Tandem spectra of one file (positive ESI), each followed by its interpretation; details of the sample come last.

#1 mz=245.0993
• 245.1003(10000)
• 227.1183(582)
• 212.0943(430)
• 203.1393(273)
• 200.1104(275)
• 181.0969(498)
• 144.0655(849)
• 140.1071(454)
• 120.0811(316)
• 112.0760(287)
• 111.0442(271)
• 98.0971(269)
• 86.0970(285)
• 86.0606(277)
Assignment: Low-mass fragments fit 140.1071 C8H14NO+, 120.0811 C8H10N+, 112.0760 C6H10NO+. Often a marker: 120.0811 (phenylalanine immonium); isomers are possible. No formula scored well. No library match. Retention time: 1.1 min.

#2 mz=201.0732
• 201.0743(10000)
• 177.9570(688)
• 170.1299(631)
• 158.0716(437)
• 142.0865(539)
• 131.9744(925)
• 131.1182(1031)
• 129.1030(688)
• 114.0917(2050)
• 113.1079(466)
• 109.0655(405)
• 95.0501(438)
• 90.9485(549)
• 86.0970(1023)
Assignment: No formula scored well. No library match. Retention time: 1.2 min.

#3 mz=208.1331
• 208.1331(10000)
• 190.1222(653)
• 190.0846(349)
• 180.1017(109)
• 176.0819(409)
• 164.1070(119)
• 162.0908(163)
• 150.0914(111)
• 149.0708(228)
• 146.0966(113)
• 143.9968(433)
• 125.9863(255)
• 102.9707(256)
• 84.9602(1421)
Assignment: Neutral losses: H2O to 190.1222, C2H6O to 162.0908. Ion formula probably C12H18NO2+. This spectrum alone may not be enough to confirm it. Retention time: 1.2 min.

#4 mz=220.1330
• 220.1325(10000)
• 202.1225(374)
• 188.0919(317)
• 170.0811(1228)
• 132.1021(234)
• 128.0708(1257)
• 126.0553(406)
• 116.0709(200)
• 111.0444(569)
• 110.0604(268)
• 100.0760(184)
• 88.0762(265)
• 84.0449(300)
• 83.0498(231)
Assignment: Neutral losses: H2O to 202.1225. C13H18NO2+; most likely C13H17NO2 as [M+H]+. No structure assigned. Estimated probability 0.77. Retention time: 1.3 min.

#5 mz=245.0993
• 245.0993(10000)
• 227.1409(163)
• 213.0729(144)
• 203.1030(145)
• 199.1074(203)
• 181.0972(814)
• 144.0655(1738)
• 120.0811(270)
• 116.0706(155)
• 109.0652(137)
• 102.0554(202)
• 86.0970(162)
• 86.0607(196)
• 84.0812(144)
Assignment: Low-mass fragments fit 120.0811 C8H10N+, 116.0706 C5H10NO2+, 109.0652 C7H9O+. Often a marker: 120.0811 (phenylalanine immonium); isomers are possible. No formula scored well. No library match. Retention time: 1.3 min.

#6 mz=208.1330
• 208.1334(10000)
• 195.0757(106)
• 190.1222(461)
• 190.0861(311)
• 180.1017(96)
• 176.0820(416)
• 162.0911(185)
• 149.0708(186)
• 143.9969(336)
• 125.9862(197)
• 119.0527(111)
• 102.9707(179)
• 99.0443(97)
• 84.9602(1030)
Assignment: Neutral losses: H2O to 190.1222, C2H6O to 162.0911. Ion formula probably C12H18NO2+. This spectrum alone may not be enough to confirm it. Retention time: 1.3 min.

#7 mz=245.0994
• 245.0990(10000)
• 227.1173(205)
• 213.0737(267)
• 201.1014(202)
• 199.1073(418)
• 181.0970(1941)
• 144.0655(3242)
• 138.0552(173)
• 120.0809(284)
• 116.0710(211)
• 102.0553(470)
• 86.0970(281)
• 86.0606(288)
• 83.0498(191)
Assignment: Ion formula probably C9H18NaO6+. This spectrum alone may not be enough to confirm it. Retention time: 1.4 min.

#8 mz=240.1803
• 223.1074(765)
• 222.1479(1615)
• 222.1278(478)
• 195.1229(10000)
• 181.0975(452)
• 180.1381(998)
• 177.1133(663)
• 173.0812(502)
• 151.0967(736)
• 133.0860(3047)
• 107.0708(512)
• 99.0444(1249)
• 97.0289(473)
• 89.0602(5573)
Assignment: Neutral losses: C2H7N to 195.1229. C10H26NO5+; most likely C10H22O5 as [M+NH4]+. No structure assigned. Likely class: Organooxygen compounds. Estimated probability 0.89. Retention time: 1.4 min.
Possible structures for C10H22O5 [M+NH4]+ (probability): 3,6,9,12-Tetraoxatetradecan-1-ol, CCOCCOCCOCCOCCO, p=0.43; not listed, p=0.57

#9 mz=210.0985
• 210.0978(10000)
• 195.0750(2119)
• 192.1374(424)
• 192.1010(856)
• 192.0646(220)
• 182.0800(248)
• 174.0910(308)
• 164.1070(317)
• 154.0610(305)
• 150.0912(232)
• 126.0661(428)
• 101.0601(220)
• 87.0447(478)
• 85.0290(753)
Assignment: C8H12N5O2+; most likely C8H11N5O2 as [M+H]+. No structure assigned. Estimated probability 0.82. Retention time: 1.4 min.
Possible structures for C8H11N5O2 [M+H]+ (probability): 8-Aminocaffeine, Cn1c(=O)c2c(nc(N)n2C)n(C)c1=O, p=0.07; 8-hydroxy-6-imino-1,3,9-trimethylpurin-2-one, Cn1c(=N)c2nc(O)n(C)c2n(C)c1=O, p=0.05; 2-amino-6-methoxy-7,9-dimethylpurin-8-one, COc1nc(N)nc2c1n(C)c(=O)n2C, p=0.04; not listed, p=0.84

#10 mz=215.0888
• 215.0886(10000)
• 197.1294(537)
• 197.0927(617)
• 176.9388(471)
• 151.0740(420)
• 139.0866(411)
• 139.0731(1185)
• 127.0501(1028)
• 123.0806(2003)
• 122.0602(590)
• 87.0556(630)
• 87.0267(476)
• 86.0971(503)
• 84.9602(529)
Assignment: Neutral losses: CH2O2 + H2O to 151.0740. Low-mass fragments fit 139.0866 C7H11N2O+, 122.0602 C7H8NO+, 87.0556 C3H7N2O+. No formula scored well. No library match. Retention time: 1.5 min.

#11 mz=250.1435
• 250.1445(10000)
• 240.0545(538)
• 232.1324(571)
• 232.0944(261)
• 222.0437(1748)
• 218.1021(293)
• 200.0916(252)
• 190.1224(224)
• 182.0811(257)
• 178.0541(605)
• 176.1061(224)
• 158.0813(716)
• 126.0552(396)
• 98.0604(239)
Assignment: Neutral losses: C2H4O2 to 190.1224, C5H8 to 182.0811. Ion formula probably C14H20NO3+. Retention time: 1.5 min.

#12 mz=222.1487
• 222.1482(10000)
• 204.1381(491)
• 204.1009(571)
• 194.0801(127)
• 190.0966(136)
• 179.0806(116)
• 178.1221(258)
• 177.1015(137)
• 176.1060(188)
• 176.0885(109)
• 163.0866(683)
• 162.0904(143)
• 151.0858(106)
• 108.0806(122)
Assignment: Neutral losses: H2O to 204.1381. Ion formula probably C13H20NO2+. Another ion of the same compound would help confirm this. Retention time: 1.5 min.

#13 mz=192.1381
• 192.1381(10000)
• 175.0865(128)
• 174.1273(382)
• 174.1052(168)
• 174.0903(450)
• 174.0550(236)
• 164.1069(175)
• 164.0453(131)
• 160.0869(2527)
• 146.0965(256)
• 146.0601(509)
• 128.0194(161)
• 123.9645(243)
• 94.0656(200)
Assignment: Neutral losses: H2O to 174.1273, C2H6O to 146.0965. Composition C12H18NO+; not identified further. Retention time: 1.5 min.

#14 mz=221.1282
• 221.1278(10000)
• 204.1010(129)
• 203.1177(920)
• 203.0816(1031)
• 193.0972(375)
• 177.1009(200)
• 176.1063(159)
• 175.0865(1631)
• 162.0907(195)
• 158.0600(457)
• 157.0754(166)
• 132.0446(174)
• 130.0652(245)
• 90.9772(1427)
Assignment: Neutral losses: H2O to 203.1177, C2H4 to 193.0972, C2H6O to 175.0865, C3H9NO2 to 130.0652. Composition C12H17N2O2+; not identified further. A better scan would help confirm this. Estimated probability 0.97. Retention time: 1.5 min.

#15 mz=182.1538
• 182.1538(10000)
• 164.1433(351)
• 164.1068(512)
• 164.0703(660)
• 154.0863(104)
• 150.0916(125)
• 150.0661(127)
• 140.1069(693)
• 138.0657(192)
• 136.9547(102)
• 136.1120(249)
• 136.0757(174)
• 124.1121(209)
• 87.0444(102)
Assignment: Neutral losses: H2O to 164.1433, C3H6 to 140.1069, C2H6O to 136.1120. Ion formula probably C11H20NO+. Retention time: 1.6 min.

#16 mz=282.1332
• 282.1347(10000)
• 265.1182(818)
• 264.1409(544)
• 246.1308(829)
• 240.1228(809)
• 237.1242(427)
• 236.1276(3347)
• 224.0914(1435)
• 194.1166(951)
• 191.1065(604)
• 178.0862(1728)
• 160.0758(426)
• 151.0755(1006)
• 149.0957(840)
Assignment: Neutral losses: C2H2O to 240.1228, CH2O2 to 236.1276. C14H20NO5+; most likely C14H19NO5 as [M+H]+. No structure assigned. Estimated probability 0.91. Retention time: 1.6 min.
Possible structures for C14H19NO5 [M+H]+ (probability): CC(=O)C=CC=C(C)C1CNC(C(=O)O)C1CC(=O)O (in silico), p=0.22; not listed, p=0.78

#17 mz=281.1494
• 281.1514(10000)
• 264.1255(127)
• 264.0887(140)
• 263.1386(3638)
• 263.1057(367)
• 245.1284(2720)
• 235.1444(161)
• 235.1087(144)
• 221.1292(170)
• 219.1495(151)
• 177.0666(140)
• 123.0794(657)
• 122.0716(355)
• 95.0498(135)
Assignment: Neutral losses: H2O to 263.1386, 2 H2O to 245.1284. Composition C14H21N2O4+; not identified further. Retention time: 1.7 min.

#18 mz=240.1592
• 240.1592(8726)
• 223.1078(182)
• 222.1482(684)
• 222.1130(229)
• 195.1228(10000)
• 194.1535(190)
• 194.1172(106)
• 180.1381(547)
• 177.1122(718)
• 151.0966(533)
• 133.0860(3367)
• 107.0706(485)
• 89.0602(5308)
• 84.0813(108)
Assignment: Composition C13H22NO3+; not identified further. A better scan would help confirm this. Retention time: 1.7 min.

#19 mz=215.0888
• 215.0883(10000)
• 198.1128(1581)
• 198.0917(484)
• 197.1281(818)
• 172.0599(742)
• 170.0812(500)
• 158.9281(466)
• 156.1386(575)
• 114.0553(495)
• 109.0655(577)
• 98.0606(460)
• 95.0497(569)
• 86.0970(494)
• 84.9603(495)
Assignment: Low-mass fragments fit 170.0812 C8H12NO3+. No formula scored well. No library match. Retention time: 1.7 min.

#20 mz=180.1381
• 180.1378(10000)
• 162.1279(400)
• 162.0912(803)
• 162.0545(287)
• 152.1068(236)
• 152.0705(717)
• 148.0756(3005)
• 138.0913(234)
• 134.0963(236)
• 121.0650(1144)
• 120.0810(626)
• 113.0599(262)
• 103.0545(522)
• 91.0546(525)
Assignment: Neutral losses: H2O to 162.1279, C3H9N to 121.0650. Composition C11H18NO+; not identified further. Retention time: 1.7 min.

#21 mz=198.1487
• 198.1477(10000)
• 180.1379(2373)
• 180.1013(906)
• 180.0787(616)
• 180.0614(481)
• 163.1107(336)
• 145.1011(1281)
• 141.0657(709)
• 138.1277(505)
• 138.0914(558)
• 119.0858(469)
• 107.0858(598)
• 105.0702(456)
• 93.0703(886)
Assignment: Neutral losses: H2O to 180.1379, C2H4O2 to 138.1277, C3H9NO2 to 107.0858. Low-mass fragments fit 138.0914 C8H12NO+, 107.0858 C8H11+, 93.0703 C7H9+. No formula scored well. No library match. Retention time: 1.8 min.

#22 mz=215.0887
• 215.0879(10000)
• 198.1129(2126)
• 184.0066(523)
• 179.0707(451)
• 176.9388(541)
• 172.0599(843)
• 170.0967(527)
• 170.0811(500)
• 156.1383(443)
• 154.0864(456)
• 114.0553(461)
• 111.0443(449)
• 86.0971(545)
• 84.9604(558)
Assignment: Low-mass fragments fit 170.0811 C8H12NO3+. No formula scored well. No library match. Retention time: 1.8 min.

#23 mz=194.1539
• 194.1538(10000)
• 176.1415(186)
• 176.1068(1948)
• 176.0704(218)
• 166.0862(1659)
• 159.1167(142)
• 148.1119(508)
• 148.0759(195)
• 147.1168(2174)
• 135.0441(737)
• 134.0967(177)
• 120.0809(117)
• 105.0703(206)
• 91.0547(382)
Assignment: Neutral losses: C2H6O to 148.1119. C12H20NO+; most likely C12H19NO as [M+H]+. No structure assigned. Retention time: 1.9 min.

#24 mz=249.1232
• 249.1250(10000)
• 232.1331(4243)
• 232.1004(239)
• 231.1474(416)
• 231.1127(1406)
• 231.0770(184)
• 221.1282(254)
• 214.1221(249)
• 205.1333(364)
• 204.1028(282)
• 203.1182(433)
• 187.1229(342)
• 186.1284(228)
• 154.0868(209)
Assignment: Neutral losses: H2O to 231.1127, CH2O2 to 203.1182. Ion formula probably C13H17N2O3+. Retention time: 1.9 min.

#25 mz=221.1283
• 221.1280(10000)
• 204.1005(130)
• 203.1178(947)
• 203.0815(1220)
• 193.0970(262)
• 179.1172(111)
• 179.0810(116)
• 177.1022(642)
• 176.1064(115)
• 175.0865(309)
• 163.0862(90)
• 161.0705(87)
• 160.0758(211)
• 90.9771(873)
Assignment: Neutral losses: H2O to 203.1178, C2H4 to 193.0970, C2H6O to 175.0865. Composition C12H17N2O2+; not identified further. A better scan would help confirm this. Estimated probability 0.97. Retention time: 1.9 min.

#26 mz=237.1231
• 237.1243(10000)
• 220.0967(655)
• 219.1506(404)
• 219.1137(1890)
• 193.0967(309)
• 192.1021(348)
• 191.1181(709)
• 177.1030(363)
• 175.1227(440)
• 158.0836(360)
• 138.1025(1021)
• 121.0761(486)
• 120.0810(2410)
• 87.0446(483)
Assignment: Neutral losses: NH3 to 220.0967, H2O to 219.1137, CH2O2 to 191.1181, C2H4O2 to 177.1030. C12H17N2O3+; most likely C12H16N2O3 as [M+H]+. No structure assigned. Estimated probability 0.84. Retention time: 1.9 min.

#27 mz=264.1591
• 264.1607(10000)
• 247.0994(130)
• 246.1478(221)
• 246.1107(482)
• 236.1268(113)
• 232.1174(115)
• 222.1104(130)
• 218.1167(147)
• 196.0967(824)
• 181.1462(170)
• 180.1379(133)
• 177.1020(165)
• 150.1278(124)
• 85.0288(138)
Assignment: Neutral losses: C5H8 to 196.0967. Composition C15H22NO3+; not identified further. Retention time: 1.9 min.

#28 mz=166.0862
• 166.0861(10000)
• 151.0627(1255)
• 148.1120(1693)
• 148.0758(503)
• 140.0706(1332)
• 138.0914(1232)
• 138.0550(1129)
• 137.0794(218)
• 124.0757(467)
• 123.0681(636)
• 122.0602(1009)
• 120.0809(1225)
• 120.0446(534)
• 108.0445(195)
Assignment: Neutral losses: CO to 138.0914, C2H4 to 138.0550, CH2O2 to 120.0809, C2H6O to 120.0446. Composition C9H12NO2+; not identified further. Estimated probability 1.00. Retention time: 2.0 min.

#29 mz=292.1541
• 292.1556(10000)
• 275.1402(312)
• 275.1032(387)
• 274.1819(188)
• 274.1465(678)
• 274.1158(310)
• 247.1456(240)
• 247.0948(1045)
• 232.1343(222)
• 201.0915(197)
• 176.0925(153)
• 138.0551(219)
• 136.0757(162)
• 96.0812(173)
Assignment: Neutral losses: C2H4O2 to 232.1343, C3H9NO2 to 201.0915. Ion formula probably C16H22NO4+. Retention time: 2.0 min.

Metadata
Source given for the study: environmental samples
Mass spectrometer: Q Exactive
Study design: Twenty-five common xenobiotics were spiked at several amounts into coastal seawater and stored at pH 2 or pH 7 for 20 h. Samples were then extracted on PPL resin to test extraction efficiency and possible hydrolytic degradation.
Storage ph: 7
Treatment: xenobiotic mix spike
Setting: coastal seawater pier
Material: seawater extracted on PPL resin
Time: 20 h
Dose: 0 ng
Study: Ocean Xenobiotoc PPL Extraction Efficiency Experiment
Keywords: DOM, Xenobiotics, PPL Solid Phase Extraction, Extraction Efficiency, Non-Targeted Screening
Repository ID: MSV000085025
